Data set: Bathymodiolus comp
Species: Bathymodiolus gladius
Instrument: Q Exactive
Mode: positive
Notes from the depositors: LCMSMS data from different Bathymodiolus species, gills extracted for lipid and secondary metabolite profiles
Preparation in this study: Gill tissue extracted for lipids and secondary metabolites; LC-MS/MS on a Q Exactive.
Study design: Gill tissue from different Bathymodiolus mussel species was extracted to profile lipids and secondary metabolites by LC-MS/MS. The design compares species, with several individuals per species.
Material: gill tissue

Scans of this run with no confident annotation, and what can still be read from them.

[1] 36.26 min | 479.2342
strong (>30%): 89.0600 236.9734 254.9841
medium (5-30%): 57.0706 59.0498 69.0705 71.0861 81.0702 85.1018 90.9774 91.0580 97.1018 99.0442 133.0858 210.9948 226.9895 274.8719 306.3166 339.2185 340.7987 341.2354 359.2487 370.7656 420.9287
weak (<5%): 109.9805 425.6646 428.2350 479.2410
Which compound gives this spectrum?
By mass alone: 133.0858 C6H13O3+, 89.0600 C4H9O2+, 71.0861 C5H11+, 59.0498 C3H7O+, 57.0706 C4H9+. Often a marker: 133.0858 (polyethylene glycol unit), 89.0600 (polyethylene glycol unit); isomers are possible. Formula: undetermined. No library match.

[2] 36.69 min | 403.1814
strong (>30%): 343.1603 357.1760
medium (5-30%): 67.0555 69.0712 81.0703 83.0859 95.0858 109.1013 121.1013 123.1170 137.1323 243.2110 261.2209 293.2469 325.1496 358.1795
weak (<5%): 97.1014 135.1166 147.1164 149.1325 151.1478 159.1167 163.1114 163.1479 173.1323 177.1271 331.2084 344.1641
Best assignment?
Mass differences fit CH2O2 to 357.1760, C2H4O2 to 343.1603. By mass alone: 137.1323 C10H17+, 123.1170 C9H15+, 109.1013 C8H13+, 95.0858 C7H11+, 81.0703 C6H9+. Formula candidates: C15H31O12+, score 0.65. If right, neutral C15H30O12, [M+H]+. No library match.

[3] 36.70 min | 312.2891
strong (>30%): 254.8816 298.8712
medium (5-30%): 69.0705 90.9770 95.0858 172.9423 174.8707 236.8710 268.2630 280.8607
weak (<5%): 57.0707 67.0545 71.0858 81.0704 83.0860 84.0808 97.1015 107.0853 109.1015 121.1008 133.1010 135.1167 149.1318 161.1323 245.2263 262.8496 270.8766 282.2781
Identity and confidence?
By mass alone: 95.0858 C7H11+, 69.0705 C5H9+. Formula: undetermined. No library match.

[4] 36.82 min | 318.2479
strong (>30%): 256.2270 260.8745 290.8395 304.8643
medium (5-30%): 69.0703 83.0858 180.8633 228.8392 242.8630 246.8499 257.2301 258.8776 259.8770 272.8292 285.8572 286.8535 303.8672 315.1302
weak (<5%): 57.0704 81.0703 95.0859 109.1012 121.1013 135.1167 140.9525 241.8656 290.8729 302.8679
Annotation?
By mass alone: 83.0858 C6H11+, 69.0703 C5H9+. Formula: undetermined. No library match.

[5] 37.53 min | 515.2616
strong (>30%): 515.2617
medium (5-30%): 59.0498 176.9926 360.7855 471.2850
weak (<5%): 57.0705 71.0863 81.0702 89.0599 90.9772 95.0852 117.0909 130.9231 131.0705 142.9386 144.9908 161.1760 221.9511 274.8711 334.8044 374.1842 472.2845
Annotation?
By mass alone: 117.0909 C6H13O2+, 89.0599 C4H9O2+, 81.0702 C6H9+, 59.0498 C3H7O+, 57.0705 C4H9+. Formula: undetermined. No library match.

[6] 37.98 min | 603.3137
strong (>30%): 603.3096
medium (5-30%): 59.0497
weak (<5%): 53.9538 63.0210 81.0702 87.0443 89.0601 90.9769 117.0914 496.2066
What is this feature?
By mass alone: 117.0914 C6H13O2+, 89.0601 C4H9O2+, 87.0443 C4H7O2+, 81.0702 C6H9+, 59.0497 C3H7O+. Often a marker: 89.0601 (polyethylene glycol unit); isomers are possible. Formula: undetermined. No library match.

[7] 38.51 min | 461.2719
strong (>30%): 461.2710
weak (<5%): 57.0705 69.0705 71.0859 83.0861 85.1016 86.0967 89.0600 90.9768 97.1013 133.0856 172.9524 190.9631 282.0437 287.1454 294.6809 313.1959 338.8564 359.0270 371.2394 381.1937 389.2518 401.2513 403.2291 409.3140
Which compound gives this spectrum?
Mass differences fit C2H4O2 to 401.2513. By mass alone: 89.0600 C4H9O2+, 86.0967 C5H12N+, 83.0861 C6H11+, 71.0859 C5H11+, 57.0705 C4H9+. Often a marker: 89.0600 (polyethylene glycol unit), 86.0967 (leucine or isoleucine immonium); isomers are possible. Formula: undetermined. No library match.

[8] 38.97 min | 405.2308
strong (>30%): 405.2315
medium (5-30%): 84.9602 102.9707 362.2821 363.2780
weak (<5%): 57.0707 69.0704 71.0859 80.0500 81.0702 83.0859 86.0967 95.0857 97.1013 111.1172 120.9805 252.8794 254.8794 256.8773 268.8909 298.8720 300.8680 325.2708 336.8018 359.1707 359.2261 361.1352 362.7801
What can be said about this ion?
By mass alone: 97.1013 C7H13+, 95.0857 C7H11+, 83.0859 C6H11+, 81.0702 C6H9+, 69.0704 C5H9+. Formula: undetermined. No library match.

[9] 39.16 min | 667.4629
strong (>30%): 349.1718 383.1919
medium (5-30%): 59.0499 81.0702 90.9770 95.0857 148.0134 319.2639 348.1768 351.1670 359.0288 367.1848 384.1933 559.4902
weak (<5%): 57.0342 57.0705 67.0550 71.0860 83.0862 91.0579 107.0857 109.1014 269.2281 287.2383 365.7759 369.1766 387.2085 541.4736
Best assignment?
By mass alone: 95.0857 C7H11+, 81.0702 C6H9+. Formula: undetermined. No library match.

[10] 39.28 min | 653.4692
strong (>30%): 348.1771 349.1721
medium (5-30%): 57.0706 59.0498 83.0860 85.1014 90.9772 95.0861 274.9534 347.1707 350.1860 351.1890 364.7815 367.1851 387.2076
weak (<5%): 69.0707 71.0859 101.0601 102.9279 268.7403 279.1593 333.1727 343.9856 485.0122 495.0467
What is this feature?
By mass alone: 95.0861 C7H11+, 85.1014 C6H13+, 83.0860 C6H11+, 59.0498 C3H7O+, 57.0706 C4H9+. Formula: undetermined. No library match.

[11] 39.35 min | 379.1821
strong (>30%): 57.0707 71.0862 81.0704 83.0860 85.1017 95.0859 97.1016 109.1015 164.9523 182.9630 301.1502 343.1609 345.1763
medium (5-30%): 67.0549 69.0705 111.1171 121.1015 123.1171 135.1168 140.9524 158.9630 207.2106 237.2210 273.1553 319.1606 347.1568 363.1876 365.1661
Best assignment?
Mass differences fit CH4O to 347.1568. By mass alone: 97.1016 C7H13+, 95.0859 C7H11+, 83.0860 C6H11+, 81.0704 C6H9+, 71.0862 C5H11+. Formula: undetermined. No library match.

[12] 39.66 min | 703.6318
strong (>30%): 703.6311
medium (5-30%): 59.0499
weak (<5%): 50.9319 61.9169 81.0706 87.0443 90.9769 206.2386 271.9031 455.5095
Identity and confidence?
By mass alone: 87.0443 C4H7O2+, 81.0706 C6H9+. Formula: undetermined. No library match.

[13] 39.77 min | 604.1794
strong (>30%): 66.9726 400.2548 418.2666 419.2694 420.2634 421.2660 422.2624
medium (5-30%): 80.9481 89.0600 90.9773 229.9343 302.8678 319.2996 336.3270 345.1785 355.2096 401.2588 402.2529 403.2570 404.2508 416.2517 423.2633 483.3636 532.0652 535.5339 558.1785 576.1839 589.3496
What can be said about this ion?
By mass alone: 89.0600 C4H9O2+. Formula: undetermined. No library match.

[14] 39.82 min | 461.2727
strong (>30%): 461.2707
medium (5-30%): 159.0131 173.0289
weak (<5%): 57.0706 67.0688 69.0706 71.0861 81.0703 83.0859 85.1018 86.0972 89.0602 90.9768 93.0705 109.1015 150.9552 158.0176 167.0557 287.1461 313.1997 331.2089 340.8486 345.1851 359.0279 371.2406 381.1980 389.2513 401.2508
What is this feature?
By mass alone: 93.0705 C7H9+, 89.0602 C4H9O2+, 83.0859 C6H11+, 81.0703 C6H9+, 57.0706 C4H9+. Formula: undetermined. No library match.

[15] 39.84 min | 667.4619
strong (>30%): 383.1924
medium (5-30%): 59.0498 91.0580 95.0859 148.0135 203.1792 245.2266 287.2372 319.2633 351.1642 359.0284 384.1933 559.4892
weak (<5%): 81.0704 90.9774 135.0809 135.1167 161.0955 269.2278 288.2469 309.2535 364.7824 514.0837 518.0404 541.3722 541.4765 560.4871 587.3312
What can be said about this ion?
By mass alone: 95.0859 C7H11+, 59.0498 C3H7O+. Formula: undetermined. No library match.
